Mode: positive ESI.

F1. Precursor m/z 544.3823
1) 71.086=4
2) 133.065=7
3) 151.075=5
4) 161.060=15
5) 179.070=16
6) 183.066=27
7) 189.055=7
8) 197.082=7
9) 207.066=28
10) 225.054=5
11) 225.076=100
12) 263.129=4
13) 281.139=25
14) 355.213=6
No formula scored well. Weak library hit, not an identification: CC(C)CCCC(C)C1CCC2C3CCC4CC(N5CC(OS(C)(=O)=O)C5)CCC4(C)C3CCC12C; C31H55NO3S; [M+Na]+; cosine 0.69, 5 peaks. Observed at 632 s.

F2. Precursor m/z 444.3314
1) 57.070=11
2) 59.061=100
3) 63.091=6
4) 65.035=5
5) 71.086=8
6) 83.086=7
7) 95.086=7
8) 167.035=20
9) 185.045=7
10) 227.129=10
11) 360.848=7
Fragments with one fitting formula: 95.086 C7H11+, 83.086 C6H11+, 71.086 C5H11+, 59.061 C2H7N2+, 57.070 C4H9+. No formula scored well. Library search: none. Observed at 616 s.

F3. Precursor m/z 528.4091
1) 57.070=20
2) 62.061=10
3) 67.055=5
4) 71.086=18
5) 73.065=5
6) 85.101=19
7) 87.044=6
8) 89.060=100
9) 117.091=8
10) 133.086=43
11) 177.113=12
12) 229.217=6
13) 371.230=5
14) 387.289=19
Tentatively CCCCCCCCCCOCCOCCOCCOCCOCCOCCOCCOCCO or a related isomer (C26H54O9, [M+NH4]+). Class: Organooxygen compounds. Estimated probability 0.70. Observed at 532 s.
Candidates for C26H54O9 [M+NH4]+, with the chance of each: 70% CCCCCCCCCCOCCOCCOCCOCCOCCOCCOCCOCCO; 30% other
Fragment ions: m/z 57.070 C4H9+; m/z 67.055 C5H7+; m/z 71.086 C5H11+; m/z 73.065 C4H9O+; m/z 85.101 C6H13+; m/z 87.044 C4H7O2+; m/z 89.060 C4H9O2+; m/z 117.091 C6H13O2+; m/z 133.086 C6H13O3+; m/z 177.113 C8H17O4+; m/z 229.217 C14H29O2+

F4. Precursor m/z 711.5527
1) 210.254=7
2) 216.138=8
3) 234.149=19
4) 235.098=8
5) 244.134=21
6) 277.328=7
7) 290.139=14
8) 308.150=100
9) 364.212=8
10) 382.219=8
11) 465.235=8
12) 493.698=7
Tentative formulas, best first: C40H75N2O8+ (score 0.71, explains 70%). If C40H75N2O8+: fragments: 364.212 C20H30NO5+, 308.150 C16H22NO5+, 290.139 C16H20NO4+, 244.134 C15H18NO2+, 235.098 C13H15O4+, 234.149 C14H20NO2+, 216.138 C14H18NO+. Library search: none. Observed at 654 s.

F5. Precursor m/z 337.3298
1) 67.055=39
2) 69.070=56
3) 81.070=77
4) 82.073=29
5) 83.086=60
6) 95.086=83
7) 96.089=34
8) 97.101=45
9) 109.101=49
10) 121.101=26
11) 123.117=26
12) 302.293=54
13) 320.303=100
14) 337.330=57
Ion formula probably C22H42NO+. What was isolated is the M+1 isotope of that ion. Estimated probability 0.53. Observed at 584 s.

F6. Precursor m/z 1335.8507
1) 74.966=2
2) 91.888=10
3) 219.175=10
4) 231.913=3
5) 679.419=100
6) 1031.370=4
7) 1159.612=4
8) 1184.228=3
The ion is C78H120NaO16+. Another ion of the same compound would help confirm this. Much of the strong signal is not assigned to this ion. Observed at 608 s.

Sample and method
Source: Mus musculus
Mass spectrometer: Q Exactive
Study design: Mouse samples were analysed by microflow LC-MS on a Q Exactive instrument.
Preparation in this study: Microflow LC on a Q Exactive.
Method: microflow LC, Q Exactive
Dataset: 07192021 samples QE data
Repository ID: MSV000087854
